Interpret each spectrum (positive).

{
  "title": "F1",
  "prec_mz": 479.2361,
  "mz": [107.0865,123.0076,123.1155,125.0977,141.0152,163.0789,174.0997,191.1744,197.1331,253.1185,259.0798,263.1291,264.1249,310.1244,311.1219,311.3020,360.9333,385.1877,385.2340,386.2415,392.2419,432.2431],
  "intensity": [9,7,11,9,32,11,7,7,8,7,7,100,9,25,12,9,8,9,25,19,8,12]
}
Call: Likely formula C22H36N2O8 ([M+Na]+, ion C22H36N2NaO8+). A better scan would help confirm this. Elutes at 405 s.

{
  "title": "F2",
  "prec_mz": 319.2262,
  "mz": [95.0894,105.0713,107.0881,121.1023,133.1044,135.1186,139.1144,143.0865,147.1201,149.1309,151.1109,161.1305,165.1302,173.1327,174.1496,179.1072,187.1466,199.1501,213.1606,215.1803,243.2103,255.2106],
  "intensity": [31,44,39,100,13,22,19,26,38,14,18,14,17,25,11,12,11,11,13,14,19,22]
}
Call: Mass differences fit CH2O2 + H2O to 255.2106. Peaks explained: 143.0865 C11H11+, 121.1023 C9H13+. Ion formula C20H31O3+; adduct and structure open. Elutes at 414 s.

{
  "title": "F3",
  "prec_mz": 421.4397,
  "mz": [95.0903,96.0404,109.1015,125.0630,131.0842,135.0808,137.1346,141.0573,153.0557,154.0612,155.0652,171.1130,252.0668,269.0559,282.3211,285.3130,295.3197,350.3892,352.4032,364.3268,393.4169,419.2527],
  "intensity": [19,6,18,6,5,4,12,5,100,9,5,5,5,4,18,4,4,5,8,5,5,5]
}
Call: Low-mass fragments fit 171.1130 C8H15N2O2+, 109.1015 C8H13+. Elutes at 540 s.

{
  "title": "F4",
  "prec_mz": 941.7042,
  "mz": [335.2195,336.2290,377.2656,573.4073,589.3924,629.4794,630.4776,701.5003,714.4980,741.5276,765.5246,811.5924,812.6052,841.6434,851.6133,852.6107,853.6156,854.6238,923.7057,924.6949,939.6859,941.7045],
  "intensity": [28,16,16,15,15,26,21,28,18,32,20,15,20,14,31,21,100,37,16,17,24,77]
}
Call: Tentative composition C55H98NaO10+. The call may need more than this one scan. Elutes at 623 s.

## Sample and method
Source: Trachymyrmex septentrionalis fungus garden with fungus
Mass spectrometer: maXis
Strain: JKS1884
Extract: dichloromethane-methanol 2:1
Method: C18 reverse phase, ESI positive, maXis Q-TOF
Material: fungus garden
Project: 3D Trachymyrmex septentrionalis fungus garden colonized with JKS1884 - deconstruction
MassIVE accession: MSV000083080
